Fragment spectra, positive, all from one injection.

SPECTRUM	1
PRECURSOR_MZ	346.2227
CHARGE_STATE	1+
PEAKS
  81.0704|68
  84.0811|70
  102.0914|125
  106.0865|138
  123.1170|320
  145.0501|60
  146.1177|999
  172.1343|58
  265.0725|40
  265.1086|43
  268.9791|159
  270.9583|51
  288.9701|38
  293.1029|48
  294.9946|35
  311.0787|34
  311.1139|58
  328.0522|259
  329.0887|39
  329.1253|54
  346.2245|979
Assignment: Ion formula probably C17H32NO6+. The call may need more than this one scan. tR 2.8 min.
Annotated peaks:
  m/z 346.2245 C17H32NO6+ (precursor)
  m/z 172.1343 C9H18NO2+
  m/z 146.1177 C7H16NO2+
  m/z 145.0501 C6H9O4+
  m/z 123.1170 C9H15+
  m/z 106.0865 C4H12NO2+
  m/z 102.0914 C5H12NO+
  m/z 84.0811 C5H10N+
  m/z 81.0704 C6H9+
Possible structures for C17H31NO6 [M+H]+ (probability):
  CC1(C)CC(O)CC(C)(C)N1CCOC(=O)CCC(=O)OCCO (in silico) (8%)
  COC(=O)CC(OCCN1C(C)(C)CC(O)CC1(C)C)C(=O)OC (6%)
  none of these (86%)

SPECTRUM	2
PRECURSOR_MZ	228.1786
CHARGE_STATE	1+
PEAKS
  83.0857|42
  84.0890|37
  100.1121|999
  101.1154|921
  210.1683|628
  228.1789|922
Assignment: Ion formula C12H23N2O2+; adduct and structure open. The selected precursor is its M+1 isotope peak. tR 3.0 min.

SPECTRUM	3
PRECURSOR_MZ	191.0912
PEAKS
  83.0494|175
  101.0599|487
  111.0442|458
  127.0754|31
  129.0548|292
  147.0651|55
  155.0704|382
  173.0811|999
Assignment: [M+H]+ of C8H14O5; best candidate, uncertain: 6-(2-hydroxyethoxy)-6-oxohexanoic acid, O=C(O)CCCCC(=O)OCCO. tR 3.0 min.
Annotated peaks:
  m/z 173.0811 C8H13O4+
  m/z 155.0704 C8H11O3+
  m/z 147.0651 C6H11O4+
  m/z 129.0548 C6H9O3+
  m/z 111.0442 C6H7O2+
  m/z 101.0599 C5H9O2+
  m/z 83.0494 C5H7O+
Possible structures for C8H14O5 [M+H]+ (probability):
  6-(2-hydroxyethoxy)-6-oxohexanoic acid, O=C(O)CCCCC(=O)OCCO (52%)
  5-(2-hydroxy-1,3-dioxolan-2-yl)pentanoic acid, O=C(O)CCCCC1(O)OCCO1 (3%)
  none of these (45%)

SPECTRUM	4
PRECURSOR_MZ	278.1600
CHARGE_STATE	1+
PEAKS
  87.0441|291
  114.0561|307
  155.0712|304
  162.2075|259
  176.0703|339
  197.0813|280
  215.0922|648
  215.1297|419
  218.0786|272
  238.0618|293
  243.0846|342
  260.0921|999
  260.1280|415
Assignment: Ion formula probably C12H24NO6+. This ion alone may not settle the call. tR 3.2 min.

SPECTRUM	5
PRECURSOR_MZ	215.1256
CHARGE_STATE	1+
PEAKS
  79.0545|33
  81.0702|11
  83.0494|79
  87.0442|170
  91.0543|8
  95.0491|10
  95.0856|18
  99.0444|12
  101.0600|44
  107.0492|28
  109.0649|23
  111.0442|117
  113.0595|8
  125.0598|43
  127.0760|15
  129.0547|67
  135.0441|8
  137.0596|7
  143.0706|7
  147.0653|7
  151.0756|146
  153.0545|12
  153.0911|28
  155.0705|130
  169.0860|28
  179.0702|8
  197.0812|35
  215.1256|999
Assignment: Ion formula C9H20NaO4+; adduct and structure open. This ion alone may not settle the call. tR 3.3 min.

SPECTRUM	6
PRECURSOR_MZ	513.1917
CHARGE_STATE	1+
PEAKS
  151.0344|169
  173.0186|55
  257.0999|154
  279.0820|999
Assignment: Formula candidates: C21H38O10PS+ (95% of fragment height). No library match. tR 3.6 min.

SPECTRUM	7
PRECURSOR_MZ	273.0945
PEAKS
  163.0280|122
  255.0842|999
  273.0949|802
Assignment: C10H18NaO7+; most likely C10H18O7 as [M+Na]+. No structure assigned. This scan alone may not settle the call. tR 3.6 min.
Annotated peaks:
  m/z 273.0949 C10H18NaO7+ (precursor)
  m/z 255.0842 C10H16NaO6+

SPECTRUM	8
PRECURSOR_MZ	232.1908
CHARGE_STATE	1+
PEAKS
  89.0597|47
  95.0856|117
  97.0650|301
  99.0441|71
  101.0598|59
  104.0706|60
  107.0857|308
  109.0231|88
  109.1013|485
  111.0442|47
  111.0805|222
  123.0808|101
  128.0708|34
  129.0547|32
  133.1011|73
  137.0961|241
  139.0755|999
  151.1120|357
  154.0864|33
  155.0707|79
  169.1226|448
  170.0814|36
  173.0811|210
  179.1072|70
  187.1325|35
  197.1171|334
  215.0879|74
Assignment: C12H26NO3+; most likely C12H22O3 as [M+NH4]+. No structure assigned. tR 3.7 min.
Annotated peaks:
  m/z 169.1226 C10H17O2+
  m/z 151.1120 C10H15O+
  m/z 137.0961 C9H13O+
  m/z 133.1011 C10H13+
  m/z 123.0808 C8H11O+
  m/z 111.0805 C7H11O+
  m/z 111.0442 C6H7O2+
  m/z 109.1013 C8H13+
  m/z 107.0857 C8H11+
  m/z 101.0598 C5H9O2+
  m/z 99.0441 C5H7O2+
  m/z 97.0650 C6H9O+
  m/z 95.0856 C7H11+

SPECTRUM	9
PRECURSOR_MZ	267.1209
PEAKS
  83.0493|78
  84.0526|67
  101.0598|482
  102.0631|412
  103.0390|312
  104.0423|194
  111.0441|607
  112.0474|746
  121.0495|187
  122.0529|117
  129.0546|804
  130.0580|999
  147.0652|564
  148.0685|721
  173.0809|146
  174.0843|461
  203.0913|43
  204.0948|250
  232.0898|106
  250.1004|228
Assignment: Low-mass fragments fit 129.0546 C6H9O3+, 121.0495 C4H9O4+, 111.0441 C6H7O2+, 103.0390 C4H7O3+, 101.0598 C5H9O2+, 83.0493 C5H7O+. No confident formula. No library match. tR 3.7 min.

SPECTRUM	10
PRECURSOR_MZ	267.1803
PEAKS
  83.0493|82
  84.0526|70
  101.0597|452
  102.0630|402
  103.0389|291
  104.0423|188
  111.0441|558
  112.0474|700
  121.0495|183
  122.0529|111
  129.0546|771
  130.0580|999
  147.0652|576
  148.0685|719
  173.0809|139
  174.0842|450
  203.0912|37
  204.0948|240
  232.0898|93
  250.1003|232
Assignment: Ion formula C12H27O6+; adduct and structure open. This scan alone may not settle the call. Some main peaks are unassigned, so the spectrum may be mixed. tR 3.7 min.

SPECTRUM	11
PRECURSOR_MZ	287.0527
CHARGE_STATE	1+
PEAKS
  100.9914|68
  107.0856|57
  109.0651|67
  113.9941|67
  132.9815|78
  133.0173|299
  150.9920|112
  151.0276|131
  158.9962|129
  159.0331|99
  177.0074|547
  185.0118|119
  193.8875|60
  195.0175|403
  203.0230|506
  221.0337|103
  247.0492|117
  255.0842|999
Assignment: Low-mass fragments fit 109.0651 C7H9O+. No confident formula. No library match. tR 3.8 min.

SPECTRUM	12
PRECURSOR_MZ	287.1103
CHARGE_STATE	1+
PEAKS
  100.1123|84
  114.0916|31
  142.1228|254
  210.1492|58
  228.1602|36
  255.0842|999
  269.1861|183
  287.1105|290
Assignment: Neutral losses: CH4O to 255.0842. Low-mass fragments fit 100.1123 C6H14N+. No confident formula. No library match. tR 3.9 min.

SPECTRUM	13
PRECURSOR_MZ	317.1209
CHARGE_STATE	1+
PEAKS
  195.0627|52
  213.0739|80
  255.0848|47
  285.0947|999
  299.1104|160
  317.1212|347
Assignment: Ion formula probably C12H22NaO8+. tR 4.1 min.
Annotated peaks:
  m/z 317.1212 C12H22NaO8+ (precursor)
  m/z 299.1104 C12H20NaO7+
  m/z 285.0947 C11H18NaO7+
  m/z 255.0848 C10H16NaO6+
  m/z 213.0739 C8H14NaO5+
  m/z 195.0627 C8H12NaO4+

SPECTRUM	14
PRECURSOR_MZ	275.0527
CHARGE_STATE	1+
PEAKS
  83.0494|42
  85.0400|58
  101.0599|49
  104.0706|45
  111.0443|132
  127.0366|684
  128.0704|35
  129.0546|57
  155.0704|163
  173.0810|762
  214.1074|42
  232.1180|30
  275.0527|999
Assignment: Ion formula probably C12H12NaO6+. tR 4.1 min.
Annotated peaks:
  m/z 275.0527 C12H12NaO6+ (precursor)
  m/z 155.0704 C8H11O3+
  m/z 129.0546 C6H9O3+
  m/z 127.0366 C4H8NaO3+
  m/z 111.0443 C6H7O2+
  m/z 101.0599 C5H9O2+
  m/z 83.0494 C5H7O+

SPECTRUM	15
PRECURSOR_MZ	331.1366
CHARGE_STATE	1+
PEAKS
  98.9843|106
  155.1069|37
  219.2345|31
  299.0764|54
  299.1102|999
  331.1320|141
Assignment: Ion formula probably C13H24NaO8+. tR 4.2 min.
Annotated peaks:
  m/z 299.1102 C12H20NaO7+

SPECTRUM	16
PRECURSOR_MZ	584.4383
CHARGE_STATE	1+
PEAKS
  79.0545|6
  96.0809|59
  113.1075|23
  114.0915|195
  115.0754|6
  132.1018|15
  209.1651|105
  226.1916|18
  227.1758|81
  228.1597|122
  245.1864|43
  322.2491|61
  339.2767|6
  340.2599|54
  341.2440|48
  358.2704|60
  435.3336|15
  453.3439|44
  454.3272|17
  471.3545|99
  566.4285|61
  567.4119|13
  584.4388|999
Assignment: [M+H]+ of C30H57N5O6, probably NCCCCCC(=O)NCCCCCC(=O)NCCCCCC(=O)NCCCCCC(=O)NCCCCCC(=O)O. Class: Fatty Acyls. tR 4.3 min.
Annotated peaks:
  m/z 584.4388 C30H58N5O6+ (precursor)
  m/z 567.4119 C30H55N4O6+
  m/z 566.4285 C30H56N5O5+
  m/z 471.3545 C24H47N4O5+ from *NCCCCCC(=O)NCCCCCC(=O)NCCCCCC(=O)NCCCCCC(=O)O
  m/z 454.3272 C24H44N3O5+ from *CCCCCC(=O)NCCCCCC(=O)NCCCCCC(=O)NCCCCCC(=O)O
  m/z 453.3439 C24H45N4O4+ from *C(=O)CCCCCNC(=O)CCCCCNC(=O)CCCCCNC(=O)CCCCCN
  m/z 435.3336 C24H43N4O3+
  m/z 358.2704 C18H36N3O4+ from *NCCCCCC(=O)NCCCCCC(=O)NCCCCCC(=O)O
  m/z 341.2440 C18H33N2O4+ from *CCCCCC(=O)NCCCCCC(=O)NCCCCCC(=O)O
  m/z 340.2599 C18H34N3O3+ from *C(=O)CCCCCNC(=O)CCCCCNC(=O)CCCCCN
  m/z 322.2491 C18H32N3O2+
  m/z 245.1864 C12H25N2O3+ from *NCCCCCC(=O)NCCCCCC(=O)O
  m/z 228.1597 C12H22NO3+ from *CCCCCC(=O)NCCCCCC(=O)O
  m/z 227.1758 C12H23N2O2+ from *C(=O)CCCCCNC(=O)CCCCCN
  m/z 226.1916 C12H24N3O+
  m/z 209.1651 C12H21N2O+
  m/z 132.1018 C6H14NO2+ from *NCCCCCC(=O)O
  m/z 114.0915 C6H12NO+ from *C(=O)CCCCCN
  m/z 113.1075 C6H13N2+
  m/z 96.0809 C6H10N+
Possible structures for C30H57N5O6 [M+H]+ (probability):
  NCCCCCC(=O)NCCCCCC(=O)NCCCCCC(=O)NCCCCCC(=O)NCCCCCC(=O)O (80%)
  none of these (20%)

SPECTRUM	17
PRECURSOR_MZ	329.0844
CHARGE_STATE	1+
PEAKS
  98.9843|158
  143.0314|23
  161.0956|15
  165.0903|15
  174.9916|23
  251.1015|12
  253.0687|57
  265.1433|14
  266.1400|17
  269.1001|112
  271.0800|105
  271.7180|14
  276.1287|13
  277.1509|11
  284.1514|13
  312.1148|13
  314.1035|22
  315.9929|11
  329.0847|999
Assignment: Ion formula probably C12H18NaO9+. tR 4.4 min.
Annotated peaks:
  m/z 329.0847 C12H18NaO9+ (precursor)
  m/z 271.0800 C10H16NaO7+
  m/z 253.0687 C10H14NaO6+
  m/z 165.0903 C10H13O2+
  m/z 143.0314 C4H8NaO4+

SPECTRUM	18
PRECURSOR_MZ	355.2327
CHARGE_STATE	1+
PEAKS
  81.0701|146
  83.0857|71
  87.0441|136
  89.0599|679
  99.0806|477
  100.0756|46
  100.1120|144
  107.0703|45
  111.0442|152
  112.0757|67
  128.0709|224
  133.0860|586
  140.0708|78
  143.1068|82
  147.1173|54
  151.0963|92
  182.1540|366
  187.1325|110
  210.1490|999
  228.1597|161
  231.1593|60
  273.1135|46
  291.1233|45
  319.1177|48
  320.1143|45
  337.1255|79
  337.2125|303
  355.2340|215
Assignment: C16H35O8+; most likely C16H34O8 as [M+H]+. No structure assigned. This scan alone may not settle the call. tR 4.5 min.
Annotated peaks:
  m/z 355.2340 C16H35O8+ (precursor)
  m/z 187.1325 C10H19O3+
  m/z 151.0963 C6H15O4+
  m/z 147.1173 C11H15+
  m/z 143.1068 C8H15O2+
  m/z 133.0860 C6H13O3+
  m/z 111.0442 C6H7O2+
  m/z 107.0703 C4H11O3+
  m/z 99.0806 C6H11O+
  m/z 89.0599 C4H9O2+
  m/z 87.0441 C4H7O2+
  m/z 83.0857 C6H11+
  m/z 81.0701 C6H9+

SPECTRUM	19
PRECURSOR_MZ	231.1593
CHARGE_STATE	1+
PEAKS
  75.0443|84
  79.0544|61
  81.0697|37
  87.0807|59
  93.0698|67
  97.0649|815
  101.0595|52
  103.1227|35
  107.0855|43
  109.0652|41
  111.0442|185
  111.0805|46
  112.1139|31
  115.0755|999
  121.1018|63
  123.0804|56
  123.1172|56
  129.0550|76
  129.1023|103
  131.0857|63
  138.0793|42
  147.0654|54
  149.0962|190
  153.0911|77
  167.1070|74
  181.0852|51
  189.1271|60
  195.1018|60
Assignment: Formula candidates: C12H23O4+ (88% of fragment height). If right, neutral C12H22O4, [M+H]+. Under C12H23O4+: fragment formulas: 167.1070 C10H15O2+, 153.0911 C9H13O2+, 149.0962 C10H13O+, 147.0654 C6H11O4+, 131.0857 C10H11+, 129.0550 C6H9O3+, 123.1172 C9H15+, 123.0804 C8H11O+, 121.1018 C9H13+, 115.0755 C6H11O2+, 111.0805 C7H11O+, 111.0442 C6H7O2+, 109.0652 C7H9O+, 107.0855 C8H11+, 101.0595 C5H9O2+, 97.0649 C6H9O+, 93.0698 C7H9+, 87.0807 C5H11O+, 79.0544 C6H7+, 75.0443 C3H7O2+. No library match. tR 4.6 min.

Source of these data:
Source given for the study: environmental samples
Instrument: Q Exactive
This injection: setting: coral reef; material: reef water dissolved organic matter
Study: Moorea2021 Diel PearlJam Recharge
Keywords: Coral reefs, DOM
MassIVE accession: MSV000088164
